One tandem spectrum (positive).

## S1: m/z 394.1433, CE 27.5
strong (>30%): 255.113 [C15H15N2O2+] 376.133 [C18H22N3O4S+]
medium (5-30%): 100.022 [C4H6NS+] 146.027 [C5H8NO2S+] 189.102 [C11H13N2O+] 210.091 227.118 [C14H15N2O+] 239.081 240.089 [C14H12N2O2+•] 242.105 [C14H14N2O2+•] 256.110 271.132 [C15H17N3O2+•] 273.123 [C15H17N2O3+] 377.116
What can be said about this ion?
Best ion formula, uncertain: C18H24N3O5S+.

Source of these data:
Study organism: Coffea arabica
Mass spectrometer: Q Exactive
Data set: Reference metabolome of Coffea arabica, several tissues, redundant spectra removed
